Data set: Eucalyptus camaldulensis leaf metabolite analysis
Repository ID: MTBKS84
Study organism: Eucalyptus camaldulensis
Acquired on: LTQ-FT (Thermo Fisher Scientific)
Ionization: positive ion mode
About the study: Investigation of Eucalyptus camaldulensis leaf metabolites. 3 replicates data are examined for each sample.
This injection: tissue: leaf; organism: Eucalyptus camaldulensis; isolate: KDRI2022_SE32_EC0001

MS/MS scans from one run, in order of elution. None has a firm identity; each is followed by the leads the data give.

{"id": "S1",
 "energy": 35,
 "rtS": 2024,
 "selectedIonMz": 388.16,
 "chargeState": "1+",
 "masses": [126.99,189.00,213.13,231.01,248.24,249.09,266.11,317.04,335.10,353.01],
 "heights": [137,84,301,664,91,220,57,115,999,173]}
Tentative composition C17H26NO9+. This spectrum alone may not be enough to confirm it.

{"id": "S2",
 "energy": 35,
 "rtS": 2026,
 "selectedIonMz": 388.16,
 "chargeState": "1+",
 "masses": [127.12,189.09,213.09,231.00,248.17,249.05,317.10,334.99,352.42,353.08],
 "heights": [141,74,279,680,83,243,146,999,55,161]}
Tentative composition C17H26NO9+. This spectrum alone may not be enough to confirm it.

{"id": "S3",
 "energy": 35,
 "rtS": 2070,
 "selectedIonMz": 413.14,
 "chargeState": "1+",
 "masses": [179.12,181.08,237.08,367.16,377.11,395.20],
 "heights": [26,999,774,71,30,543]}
Tentative composition C19H25O10+. This spectrum alone may not be enough to confirm it.

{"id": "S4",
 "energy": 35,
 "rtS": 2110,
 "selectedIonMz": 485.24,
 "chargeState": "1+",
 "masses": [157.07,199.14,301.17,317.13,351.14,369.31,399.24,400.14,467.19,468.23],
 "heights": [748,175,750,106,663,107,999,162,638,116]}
Tentative composition C22H38NaO10+. This spectrum alone may not be enough to confirm it.

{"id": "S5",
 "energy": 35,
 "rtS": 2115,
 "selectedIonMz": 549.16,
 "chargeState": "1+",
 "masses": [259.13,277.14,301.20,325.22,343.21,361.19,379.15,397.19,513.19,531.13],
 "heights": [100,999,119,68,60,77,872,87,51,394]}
Tentative composition C26H29O13+. This spectrum alone may not be enough to confirm it.

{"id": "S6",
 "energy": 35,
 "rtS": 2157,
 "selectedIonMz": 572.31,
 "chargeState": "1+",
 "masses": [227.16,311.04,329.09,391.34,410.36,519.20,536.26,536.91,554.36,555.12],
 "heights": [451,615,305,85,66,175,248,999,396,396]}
Tentative composition C28H46NO11+. This spectrum alone may not be enough to confirm it.

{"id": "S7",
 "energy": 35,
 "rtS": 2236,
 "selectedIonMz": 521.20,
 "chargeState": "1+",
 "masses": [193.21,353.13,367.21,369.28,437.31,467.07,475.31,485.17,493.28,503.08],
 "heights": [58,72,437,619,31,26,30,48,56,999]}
Tentative composition C26H33O11+. This spectrum alone may not be enough to confirm it.

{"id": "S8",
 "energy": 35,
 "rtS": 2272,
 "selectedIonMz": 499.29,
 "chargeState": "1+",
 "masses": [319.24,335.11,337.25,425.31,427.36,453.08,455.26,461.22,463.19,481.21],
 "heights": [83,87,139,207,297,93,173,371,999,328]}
Tentative composition C26H43O9+. This spectrum alone may not be enough to confirm it.

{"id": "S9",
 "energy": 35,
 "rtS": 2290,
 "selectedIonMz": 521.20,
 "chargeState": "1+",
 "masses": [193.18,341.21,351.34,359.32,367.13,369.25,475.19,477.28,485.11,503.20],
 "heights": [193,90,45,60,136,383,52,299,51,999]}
Tentative composition C26H33O11+. This spectrum alone may not be enough to confirm it.

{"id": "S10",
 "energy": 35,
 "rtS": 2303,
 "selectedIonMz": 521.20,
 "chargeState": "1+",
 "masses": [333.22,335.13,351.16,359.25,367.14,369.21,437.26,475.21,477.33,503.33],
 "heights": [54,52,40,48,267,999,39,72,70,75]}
Tentative composition C26H33O11+. This spectrum alone may not be enough to confirm it.

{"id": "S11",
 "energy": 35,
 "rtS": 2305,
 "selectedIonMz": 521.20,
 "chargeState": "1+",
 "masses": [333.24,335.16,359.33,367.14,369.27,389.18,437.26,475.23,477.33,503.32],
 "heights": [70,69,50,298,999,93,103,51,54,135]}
Tentative composition C26H33O11+. This spectrum alone may not be enough to confirm it.

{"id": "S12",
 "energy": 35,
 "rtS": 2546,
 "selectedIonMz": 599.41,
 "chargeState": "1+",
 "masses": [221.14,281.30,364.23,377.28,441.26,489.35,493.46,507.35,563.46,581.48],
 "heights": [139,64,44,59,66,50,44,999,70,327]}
Tentative composition C40H55O4+. This spectrum alone may not be enough to confirm it.

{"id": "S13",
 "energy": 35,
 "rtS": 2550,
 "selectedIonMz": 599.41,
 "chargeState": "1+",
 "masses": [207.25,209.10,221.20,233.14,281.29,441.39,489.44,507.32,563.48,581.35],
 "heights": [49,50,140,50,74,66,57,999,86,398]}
Tentative composition C40H55O4+. This spectrum alone may not be enough to confirm it.

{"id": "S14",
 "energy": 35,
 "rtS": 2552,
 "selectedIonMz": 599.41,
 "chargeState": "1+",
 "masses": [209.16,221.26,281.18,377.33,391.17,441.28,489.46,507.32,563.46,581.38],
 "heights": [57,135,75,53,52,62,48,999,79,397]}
Tentative composition C40H55O4+. This spectrum alone may not be enough to confirm it.

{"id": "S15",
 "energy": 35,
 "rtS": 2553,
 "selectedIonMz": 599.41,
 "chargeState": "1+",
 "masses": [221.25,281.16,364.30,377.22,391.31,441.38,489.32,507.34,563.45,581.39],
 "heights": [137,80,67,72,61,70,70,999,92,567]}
Tentative composition C40H55O4+. This spectrum alone may not be enough to confirm it.

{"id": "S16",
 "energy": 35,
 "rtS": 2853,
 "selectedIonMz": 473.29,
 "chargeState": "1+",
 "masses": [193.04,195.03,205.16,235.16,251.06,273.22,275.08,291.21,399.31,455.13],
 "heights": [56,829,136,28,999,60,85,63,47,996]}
Tentative composition C28H41O6+. This spectrum alone may not be enough to confirm it.

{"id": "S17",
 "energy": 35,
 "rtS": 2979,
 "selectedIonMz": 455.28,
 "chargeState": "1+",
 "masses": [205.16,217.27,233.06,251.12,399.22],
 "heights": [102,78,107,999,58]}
Tentative composition C28H39O5+. This spectrum alone may not be enough to confirm it.

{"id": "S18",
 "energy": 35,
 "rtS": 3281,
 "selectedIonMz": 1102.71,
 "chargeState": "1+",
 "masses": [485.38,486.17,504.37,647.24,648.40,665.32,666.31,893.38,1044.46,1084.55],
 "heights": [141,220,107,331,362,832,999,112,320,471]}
Tentatively Aureobasidin A, CCC(C)C1NC(=O)C2CCCN2C(=O)C(Cc2ccccc2)N(C)C(=O)C(Cc2ccccc2)NC(=O)C(C(C)C)N(C)C(=O)C(C(C)CC)OC(=O)C(C(C)(C)O)N(C)C(=O)C(CC(C)C)NC(=O)C(C(C)C)N(C)C1=O or a related isomer (C60H92N8O11, [M+H]+). What was isolated is the M+1 isotope of that ion.

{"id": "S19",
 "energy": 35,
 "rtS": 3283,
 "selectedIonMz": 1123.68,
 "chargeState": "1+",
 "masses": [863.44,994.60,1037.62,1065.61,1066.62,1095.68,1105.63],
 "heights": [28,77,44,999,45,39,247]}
Tentatively Aureobasidin A, CCC(C)C1NC(=O)C2CCCN2C(=O)C(Cc2ccccc2)N(C)C(=O)C(Cc2ccccc2)NC(=O)C(C(C)C)N(C)C(=O)C(C(C)CC)OC(=O)C(C(C)(C)O)N(C)C(=O)C(CC(C)C)NC(=O)C(C(C)C)N(C)C1=O or a related isomer (C60H92N8O11, [M+Na]+). Another ion of the same compound would help confirm this.

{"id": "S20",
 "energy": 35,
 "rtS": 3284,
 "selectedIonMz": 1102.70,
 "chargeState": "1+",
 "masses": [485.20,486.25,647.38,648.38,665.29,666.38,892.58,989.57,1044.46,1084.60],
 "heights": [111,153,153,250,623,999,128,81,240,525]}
Tentatively Aureobasidin A, CCC(C)C1NC(=O)C2CCCN2C(=O)C(Cc2ccccc2)N(C)C(=O)C(Cc2ccccc2)NC(=O)C(C(C)C)N(C)C(=O)C(C(C)CC)OC(=O)C(C(C)(C)O)N(C)C(=O)C(CC(C)C)NC(=O)C(C(C)C)N(C)C1=O or a related isomer (C60H92N8O11, [M+H]+). What was isolated is the M+1 isotope of that ion.

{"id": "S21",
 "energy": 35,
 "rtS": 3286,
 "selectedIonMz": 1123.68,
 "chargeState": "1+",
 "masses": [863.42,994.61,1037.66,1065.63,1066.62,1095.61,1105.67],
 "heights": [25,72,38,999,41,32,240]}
Tentatively Aureobasidin A, CCC(C)C1NC(=O)C2CCCN2C(=O)C(Cc2ccccc2)N(C)C(=O)C(Cc2ccccc2)NC(=O)C(C(C)C)N(C)C(=O)C(C(C)CC)OC(=O)C(C(C)(C)O)N(C)C(=O)C(CC(C)C)NC(=O)C(C(C)C)N(C)C1=O or a related isomer (C60H92N8O11, [M+Na]+). Another ion of the same compound would help confirm this.

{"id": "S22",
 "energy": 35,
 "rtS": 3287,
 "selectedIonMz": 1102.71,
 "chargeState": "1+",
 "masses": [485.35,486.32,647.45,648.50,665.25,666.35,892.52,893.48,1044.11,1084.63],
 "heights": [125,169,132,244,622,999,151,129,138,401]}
Tentatively Aureobasidin A, CCC(C)C1NC(=O)C2CCCN2C(=O)C(Cc2ccccc2)N(C)C(=O)C(Cc2ccccc2)NC(=O)C(C(C)C)N(C)C(=O)C(C(C)CC)OC(=O)C(C(C)(C)O)N(C)C(=O)C(CC(C)C)NC(=O)C(C(C)C)N(C)C1=O or a related isomer (C60H92N8O11, [M+H]+). What was isolated is the M+1 isotope of that ion.

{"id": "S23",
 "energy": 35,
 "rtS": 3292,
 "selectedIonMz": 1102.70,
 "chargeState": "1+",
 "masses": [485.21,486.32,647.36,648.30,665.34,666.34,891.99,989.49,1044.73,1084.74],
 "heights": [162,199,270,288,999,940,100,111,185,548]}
Tentatively Aureobasidin A, CCC(C)C1NC(=O)C2CCCN2C(=O)C(Cc2ccccc2)N(C)C(=O)C(Cc2ccccc2)NC(=O)C(C(C)C)N(C)C(=O)C(C(C)CC)OC(=O)C(C(C)(C)O)N(C)C(=O)C(CC(C)C)NC(=O)C(C(C)C)N(C)C1=O or a related isomer (C60H92N8O11, [M+H]+). What was isolated is the M+1 isotope of that ion.

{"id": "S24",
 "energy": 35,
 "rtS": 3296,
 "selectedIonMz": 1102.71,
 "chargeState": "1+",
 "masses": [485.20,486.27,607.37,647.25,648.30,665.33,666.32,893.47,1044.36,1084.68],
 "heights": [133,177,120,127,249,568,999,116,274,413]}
Tentatively Aureobasidin A, CCC(C)C1NC(=O)C2CCCN2C(=O)C(Cc2ccccc2)N(C)C(=O)C(Cc2ccccc2)NC(=O)C(C(C)C)N(C)C(=O)C(C(C)CC)OC(=O)C(C(C)(C)O)N(C)C(=O)C(CC(C)C)NC(=O)C(C(C)C)N(C)C1=O or a related isomer (C60H92N8O11, [M+H]+). What was isolated is the M+1 isotope of that ion.

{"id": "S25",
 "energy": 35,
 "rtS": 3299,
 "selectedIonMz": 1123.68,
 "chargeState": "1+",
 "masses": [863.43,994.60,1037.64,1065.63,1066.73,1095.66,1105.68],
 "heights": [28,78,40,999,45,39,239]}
Tentatively Aureobasidin A, CCC(C)C1NC(=O)C2CCCN2C(=O)C(Cc2ccccc2)N(C)C(=O)C(Cc2ccccc2)NC(=O)C(C(C)C)N(C)C(=O)C(C(C)CC)OC(=O)C(C(C)(C)O)N(C)C(=O)C(CC(C)C)NC(=O)C(C(C)C)N(C)C1=O or a related isomer (C60H92N8O11, [M+Na]+). Another ion of the same compound would help confirm this.
